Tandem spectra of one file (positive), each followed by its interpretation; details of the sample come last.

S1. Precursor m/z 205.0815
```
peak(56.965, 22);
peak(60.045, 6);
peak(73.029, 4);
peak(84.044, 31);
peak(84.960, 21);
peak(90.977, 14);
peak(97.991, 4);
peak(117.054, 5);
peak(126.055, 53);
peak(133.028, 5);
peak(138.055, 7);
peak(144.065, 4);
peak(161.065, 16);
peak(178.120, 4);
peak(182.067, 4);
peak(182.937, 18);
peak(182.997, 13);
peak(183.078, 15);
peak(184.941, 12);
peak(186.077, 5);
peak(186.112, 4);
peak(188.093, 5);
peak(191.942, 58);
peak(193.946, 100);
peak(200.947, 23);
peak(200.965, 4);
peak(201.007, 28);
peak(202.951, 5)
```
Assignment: By mass alone: 138.055 C7H8NO2+, 126.055 C6H8NO2+, 84.044 C4H6NO+, 60.045 C2H6NO+. Possible markers: 84.044 (glutamate or glutamine fragment). Retention 3.4 min.

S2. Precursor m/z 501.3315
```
peak(59.061, 3);
peak(70.066, 4);
peak(71.049, 8) = C4H7O+;
peak(73.065, 4);
peak(81.070, 6) = C6H9+;
peak(83.086, 3);
peak(84.081, 6) = C5H10N+;
peak(87.044, 4) = C4H7O2+;
peak(89.060, 21);
peak(97.101, 11) = C7H13+;
peak(102.091, 34) = C5H12NO+;
peak(107.086, 25) = C8H11+;
peak(123.117, 11) = C9H15+;
peak(125.096, 45) = C8H13O+;
peak(133.086, 12);
peak(143.107, 100) = C8H15O2+;
peak(144.102, 10) = C7H14NO2+;
peak(147.080, 3);
peak(183.149, 3);
peak(200.165, 13) = C11H22NO2+;
peak(216.123, 13) = C10H18NO4+;
peak(288.143, 4);
peak(312.195, 9) = C20H26NO2+;
peak(330.207, 19) = C20H28NO3+;
peak(341.224, 9) = C21H29N2O2+;
peak(355.910, 3);
peak(359.233, 23) = C21H31N2O3+;
peak(447.349, 3)
```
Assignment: Best ion formula, uncertain: C29H45N2O5+. Retention 3.7 min.

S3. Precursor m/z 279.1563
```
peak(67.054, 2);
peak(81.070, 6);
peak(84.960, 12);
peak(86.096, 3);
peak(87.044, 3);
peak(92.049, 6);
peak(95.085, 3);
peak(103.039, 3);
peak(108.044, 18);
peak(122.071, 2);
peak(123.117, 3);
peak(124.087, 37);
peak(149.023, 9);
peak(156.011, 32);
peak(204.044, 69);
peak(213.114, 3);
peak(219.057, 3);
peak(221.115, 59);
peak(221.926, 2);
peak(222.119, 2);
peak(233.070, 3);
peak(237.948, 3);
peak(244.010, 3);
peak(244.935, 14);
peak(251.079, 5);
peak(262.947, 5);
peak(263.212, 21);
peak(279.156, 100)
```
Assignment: Best ion formula, uncertain: C11H23N2O6+. This spectrum alone may not be enough to confirm it. Retention 3.6 min.

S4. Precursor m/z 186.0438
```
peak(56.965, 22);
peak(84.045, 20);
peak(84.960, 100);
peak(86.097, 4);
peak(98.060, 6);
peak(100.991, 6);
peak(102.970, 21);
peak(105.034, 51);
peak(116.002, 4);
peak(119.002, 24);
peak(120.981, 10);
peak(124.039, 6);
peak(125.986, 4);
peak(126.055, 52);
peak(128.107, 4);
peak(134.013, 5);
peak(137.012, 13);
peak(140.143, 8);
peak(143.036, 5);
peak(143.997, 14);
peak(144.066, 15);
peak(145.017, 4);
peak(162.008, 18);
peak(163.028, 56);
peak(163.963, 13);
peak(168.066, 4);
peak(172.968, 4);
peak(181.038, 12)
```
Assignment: Reads as calcium adduct ion (CaC6H12NO3+). Retention 3.4 min.

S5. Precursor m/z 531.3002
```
peak(61.927, 5);
peak(69.950, 6);
peak(73.029, 22) = C3H5O2+;
peak(87.044, 12) = C4H7O2+;
peak(89.060, 100) = C4H9O2+;
peak(102.091, 32);
peak(133.086, 32) = C6H13O3+;
peak(145.050, 11) = C6H9O4+;
peak(177.113, 11) = C8H17O4+
```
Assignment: Best ion formula, uncertain: C23H47O13+. Retention 3.8 min.
Possible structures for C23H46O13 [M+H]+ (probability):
  O=C(O)CCOCCOCCOCCOCCOCCOCCOCCOCCOCCOCCO: 0.11
  O=COCCOCCOCCOCCOCCOCCOCCOCCOCCOCCOCCO (in silico): 0.07
  COC(=O)COCCOCCOCCOCCOCCOCCOCCOCCOCCOCCO: 0.06
  none of these: 0.76

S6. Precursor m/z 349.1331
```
peak(62.060, 3);
peak(71.049, 8) = C4H7O+;
peak(89.060, 5);
peak(96.044, 8) = C5H6NO+;
peak(102.091, 26) = C5H12NO+;
peak(106.065, 70) = C7H8N+;
peak(108.044, 15) = C6H6NO+;
peak(120.044, 5) = C7H6NO+;
peak(120.081, 10) = C8H10N+;
peak(122.071, 3);
peak(124.040, 7) = C6H6NO2+;
peak(124.087, 57) = C6H10N3+;
peak(133.065, 6) = C9H9O+;
peak(136.039, 7) = C7H6NO2+;
peak(162.091, 44) = C10H12NO+;
peak(163.099, 8) = C8H11N4+;
peak(164.107, 38) = C10H14NO+;
peak(167.055, 6) = C6H7N4O2+;
peak(178.086, 86) = C10H12NO2+;
peak(179.090, 3);
peak(204.044, 78);
peak(225.114, 6) = C13H13N4+;
peak(226.053, 40) = C10H12NO3S+;
peak(227.130, 10) = C13H15N4+;
peak(291.091, 9) = C13H15N4O2S+;
peak(302.889, 21);
peak(320.899, 6);
peak(349.133, 100) = precursor
```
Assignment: Tentatively Cc1cc(C)nc(NS(=O)(=O)c2ccc(NC(=O)C(C)C)cc2)n1 or a related isomer (C16H20N4O3S, [M+H]+). Likely class: Benzene and substituted derivatives. Retention 3.5 min.

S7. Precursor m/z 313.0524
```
peak(84.960, 9);
peak(95.060, 2);
peak(122.071, 6) = C6H8N3+;
peak(124.087, 40) = C6H10N3+;
peak(126.010, 6) = C6H5ClN+;
peak(142.006, 20) = C6H5ClNO+;
peak(174.900, 2);
peak(189.973, 22) = C6H5ClNO2S+;
peak(192.910, 10);
peak(204.044, 100) = C11H9ClN2+•;
peak(205.048, 2);
peak(211.098, 6) = C12H11N4+;
peak(220.906, 6);
peak(248.900, 17);
peak(266.911, 10);
peak(288.928, 5);
peak(289.929, 2);
peak(290.896, 10);
peak(290.925, 3);
peak(308.906, 5);
peak(313.052, 65) = precursor
```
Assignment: Best ion formula, uncertain: C12H14ClN4O2S+. Retention 3.4 min.
Possible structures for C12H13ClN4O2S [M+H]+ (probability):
  Cc1cc(C)nc(NS(=O)(=O)c2ccc(N)c(Cl)c2)n1: 0.30
  Cc1cc(C)nc(NS(=O)(=O)c2ccc(N)cc2Cl)n1: 0.12
  Cc1cc(C)nc(NS(=O)(=O)c2ccc(NCl)cc2)n1: 0.04
  none of these: 0.54

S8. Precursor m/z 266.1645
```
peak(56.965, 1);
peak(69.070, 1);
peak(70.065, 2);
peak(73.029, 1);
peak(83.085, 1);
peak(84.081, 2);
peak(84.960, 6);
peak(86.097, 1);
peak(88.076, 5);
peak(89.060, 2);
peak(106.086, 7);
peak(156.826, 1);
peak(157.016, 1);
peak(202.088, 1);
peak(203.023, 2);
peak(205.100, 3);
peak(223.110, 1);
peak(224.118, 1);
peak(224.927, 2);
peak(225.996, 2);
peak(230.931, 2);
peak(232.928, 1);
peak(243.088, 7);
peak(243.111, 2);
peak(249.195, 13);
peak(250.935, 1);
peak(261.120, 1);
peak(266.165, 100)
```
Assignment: Mass differences fit C3H6 to 224.118. By mass alone: 106.086 C4H12NO2+, 89.060 C4H9O2+, 88.076 C4H10NO+, 86.097 C5H12N+, 84.081 C5H10N+, 83.085 C6H11+, 73.029 C3H5O2+, 70.065 C4H8N+, 69.070 C5H9+. Possible markers: 84.081 (lysine or pipecolate immonium). Retention 3.7 min.

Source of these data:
Instrument: Q Exactive
Study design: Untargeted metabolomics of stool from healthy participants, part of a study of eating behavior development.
Method: C18 RP-UHPLC, Q Exactive, positive mode
Run type: blank
Dataset: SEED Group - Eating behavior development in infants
Keywords: Metabolomics
Accession: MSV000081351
